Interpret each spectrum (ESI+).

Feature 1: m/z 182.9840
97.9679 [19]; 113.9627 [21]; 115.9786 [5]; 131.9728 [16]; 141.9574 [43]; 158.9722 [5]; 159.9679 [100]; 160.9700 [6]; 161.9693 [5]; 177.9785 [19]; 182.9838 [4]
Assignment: Likely inorganic or metal-containing ion. RT 14.8 min.

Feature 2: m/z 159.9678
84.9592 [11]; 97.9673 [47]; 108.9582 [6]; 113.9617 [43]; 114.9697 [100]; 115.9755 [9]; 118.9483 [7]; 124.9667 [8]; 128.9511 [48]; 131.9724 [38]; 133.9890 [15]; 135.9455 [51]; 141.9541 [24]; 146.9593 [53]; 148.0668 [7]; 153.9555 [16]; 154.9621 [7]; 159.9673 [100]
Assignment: Likely inorganic or metal-containing ion. RT 14.8 min.

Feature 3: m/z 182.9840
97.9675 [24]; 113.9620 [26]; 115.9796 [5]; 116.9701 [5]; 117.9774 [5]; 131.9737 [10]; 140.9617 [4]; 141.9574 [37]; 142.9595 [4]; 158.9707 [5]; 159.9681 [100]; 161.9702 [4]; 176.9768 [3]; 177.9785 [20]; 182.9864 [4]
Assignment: Likely inorganic or metal-containing ion. RT 14.7 min.

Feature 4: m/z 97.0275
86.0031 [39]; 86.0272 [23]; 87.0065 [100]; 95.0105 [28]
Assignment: Ion formula probably C5H5O2+. A better scan would help confirm this. RT 14.7 min.

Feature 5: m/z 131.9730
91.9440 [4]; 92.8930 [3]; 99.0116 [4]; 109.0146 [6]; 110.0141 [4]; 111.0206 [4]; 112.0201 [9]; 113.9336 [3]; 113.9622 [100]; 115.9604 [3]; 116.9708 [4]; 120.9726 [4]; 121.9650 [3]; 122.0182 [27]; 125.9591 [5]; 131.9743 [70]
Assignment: Likely iron adduct ion: FeC2H6NO2+. RT 14.7 min.

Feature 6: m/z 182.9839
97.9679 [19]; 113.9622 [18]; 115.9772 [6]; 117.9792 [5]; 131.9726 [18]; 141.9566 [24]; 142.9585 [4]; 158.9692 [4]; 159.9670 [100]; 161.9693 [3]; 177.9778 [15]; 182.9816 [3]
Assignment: Likely inorganic or metal-containing ion. RT 14.8 min.

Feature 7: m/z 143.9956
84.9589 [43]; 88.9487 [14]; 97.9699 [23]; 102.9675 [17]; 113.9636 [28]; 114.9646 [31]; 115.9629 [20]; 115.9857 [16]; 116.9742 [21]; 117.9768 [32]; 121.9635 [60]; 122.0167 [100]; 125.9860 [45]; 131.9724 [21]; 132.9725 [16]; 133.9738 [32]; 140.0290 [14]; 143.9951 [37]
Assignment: Likely inorganic or metal-containing ion. RT 14.8 min.

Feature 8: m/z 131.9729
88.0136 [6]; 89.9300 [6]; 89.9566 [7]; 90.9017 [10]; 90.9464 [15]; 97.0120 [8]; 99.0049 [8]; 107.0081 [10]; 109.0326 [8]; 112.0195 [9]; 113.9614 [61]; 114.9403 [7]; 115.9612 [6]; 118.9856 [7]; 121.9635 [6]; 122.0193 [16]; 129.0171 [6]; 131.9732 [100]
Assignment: Likely iron adduct ion: FeC2H6NO2+. A better scan would help confirm this. RT 14.8 min.

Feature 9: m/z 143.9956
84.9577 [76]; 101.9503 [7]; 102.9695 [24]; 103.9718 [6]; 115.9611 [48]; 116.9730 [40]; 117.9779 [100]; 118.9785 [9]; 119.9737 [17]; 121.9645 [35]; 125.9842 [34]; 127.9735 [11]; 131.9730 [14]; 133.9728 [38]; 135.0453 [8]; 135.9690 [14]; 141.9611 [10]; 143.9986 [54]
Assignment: Likely inorganic or metal-containing ion. RT 14.7 min.

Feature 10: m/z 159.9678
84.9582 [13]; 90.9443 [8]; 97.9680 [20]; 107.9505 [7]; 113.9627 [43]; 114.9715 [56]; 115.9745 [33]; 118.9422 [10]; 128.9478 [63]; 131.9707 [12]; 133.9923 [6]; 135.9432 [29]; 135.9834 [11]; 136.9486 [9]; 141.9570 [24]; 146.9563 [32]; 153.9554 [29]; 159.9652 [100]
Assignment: Likely inorganic or metal-containing ion. A better scan would help confirm this. RT 14.8 min.

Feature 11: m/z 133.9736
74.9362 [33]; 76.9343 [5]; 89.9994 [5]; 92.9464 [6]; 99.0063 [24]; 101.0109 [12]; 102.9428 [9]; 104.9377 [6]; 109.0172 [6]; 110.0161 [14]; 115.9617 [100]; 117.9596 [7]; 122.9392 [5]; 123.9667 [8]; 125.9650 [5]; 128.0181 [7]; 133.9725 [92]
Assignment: Likely inorganic or metal-containing ion. RT 14.7 min.

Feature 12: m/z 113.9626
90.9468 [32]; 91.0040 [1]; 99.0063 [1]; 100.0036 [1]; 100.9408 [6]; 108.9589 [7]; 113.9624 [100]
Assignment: Likely inorganic or metal-containing ion. RT 14.8 min.

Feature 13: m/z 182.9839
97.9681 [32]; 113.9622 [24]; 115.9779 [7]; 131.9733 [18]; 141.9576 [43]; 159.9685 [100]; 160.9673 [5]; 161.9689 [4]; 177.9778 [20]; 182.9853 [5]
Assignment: Likely inorganic or metal-containing ion. RT 14.8 min.

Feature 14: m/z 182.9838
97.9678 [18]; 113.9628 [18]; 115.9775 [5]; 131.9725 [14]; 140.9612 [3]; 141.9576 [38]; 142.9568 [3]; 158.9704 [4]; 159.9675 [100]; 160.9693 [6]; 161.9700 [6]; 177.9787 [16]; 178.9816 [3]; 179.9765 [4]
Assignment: Likely inorganic or metal-containing ion. RT 14.7 min.

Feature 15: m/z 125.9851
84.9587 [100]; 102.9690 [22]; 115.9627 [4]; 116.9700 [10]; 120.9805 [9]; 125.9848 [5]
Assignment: Likely inorganic or metal-containing ion. RT 14.7 min.

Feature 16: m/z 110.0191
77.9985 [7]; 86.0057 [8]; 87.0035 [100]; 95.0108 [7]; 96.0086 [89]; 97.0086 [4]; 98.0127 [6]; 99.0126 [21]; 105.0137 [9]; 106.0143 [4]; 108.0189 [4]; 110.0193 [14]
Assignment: Likely magnesium adduct ion: MgC2H7O2Na+. RT 14.8 min.

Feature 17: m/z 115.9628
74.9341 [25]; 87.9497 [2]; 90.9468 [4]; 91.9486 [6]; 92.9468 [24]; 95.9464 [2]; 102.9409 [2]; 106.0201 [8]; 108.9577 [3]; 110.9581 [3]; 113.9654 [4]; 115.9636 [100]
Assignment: Likely inorganic or metal-containing ion. RT 14.7 min.

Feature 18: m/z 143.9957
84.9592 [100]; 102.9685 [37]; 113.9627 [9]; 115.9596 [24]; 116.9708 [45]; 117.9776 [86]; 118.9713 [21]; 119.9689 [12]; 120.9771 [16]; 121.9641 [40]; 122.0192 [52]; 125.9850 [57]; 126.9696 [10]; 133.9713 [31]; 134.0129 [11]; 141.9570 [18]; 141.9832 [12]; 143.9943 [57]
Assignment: Likely inorganic or metal-containing ion. RT 14.7 min.

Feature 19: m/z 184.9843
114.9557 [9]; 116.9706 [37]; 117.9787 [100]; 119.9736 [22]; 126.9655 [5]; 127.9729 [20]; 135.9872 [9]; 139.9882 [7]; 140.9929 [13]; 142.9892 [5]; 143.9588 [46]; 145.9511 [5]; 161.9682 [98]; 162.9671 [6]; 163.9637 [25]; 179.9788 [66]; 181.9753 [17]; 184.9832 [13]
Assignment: Likely inorganic or metal-containing ion. RT 14.7 min.

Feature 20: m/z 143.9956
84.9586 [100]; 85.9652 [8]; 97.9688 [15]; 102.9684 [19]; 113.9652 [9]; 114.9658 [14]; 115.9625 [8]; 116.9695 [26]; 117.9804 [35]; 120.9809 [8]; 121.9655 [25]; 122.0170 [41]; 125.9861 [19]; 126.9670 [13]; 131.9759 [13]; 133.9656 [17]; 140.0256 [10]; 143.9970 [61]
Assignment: Likely inorganic or metal-containing ion. RT 14.7 min.

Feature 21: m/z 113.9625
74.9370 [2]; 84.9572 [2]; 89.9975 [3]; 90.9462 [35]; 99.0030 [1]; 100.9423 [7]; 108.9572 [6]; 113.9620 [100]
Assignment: Likely inorganic or metal-containing ion. RT 14.7 min.

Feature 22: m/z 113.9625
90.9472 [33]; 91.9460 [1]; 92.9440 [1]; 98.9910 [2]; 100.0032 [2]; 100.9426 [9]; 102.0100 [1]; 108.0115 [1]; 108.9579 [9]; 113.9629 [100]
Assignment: Likely inorganic or metal-containing ion. A better scan would help confirm this. RT 14.7 min.

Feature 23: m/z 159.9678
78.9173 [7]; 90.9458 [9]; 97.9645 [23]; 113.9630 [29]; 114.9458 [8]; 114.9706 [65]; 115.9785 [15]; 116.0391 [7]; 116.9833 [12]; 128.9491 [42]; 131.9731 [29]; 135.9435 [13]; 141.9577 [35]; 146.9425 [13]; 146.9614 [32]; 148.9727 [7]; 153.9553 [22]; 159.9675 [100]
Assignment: Likely inorganic or metal-containing ion. RT 14.7 min.

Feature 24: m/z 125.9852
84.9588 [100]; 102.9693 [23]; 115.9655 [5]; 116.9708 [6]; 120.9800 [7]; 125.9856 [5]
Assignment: Likely calcium adduct ion: CaC3H4NO2+. RT 14.7 min.

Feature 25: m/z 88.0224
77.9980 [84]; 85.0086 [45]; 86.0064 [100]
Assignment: Composition C3H6NS+; not identified further. A better scan would help confirm this. RT 14.7 min.

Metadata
Sample origin: Citrus sinensis
Mass spectrometer: maXis 4G
Preparation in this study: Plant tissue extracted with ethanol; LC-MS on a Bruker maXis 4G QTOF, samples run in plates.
This injection: genotype: rootstock: Cleopatra Mandarin; strain: Temple; hlb disease rating: 4; material: Leaf
Project: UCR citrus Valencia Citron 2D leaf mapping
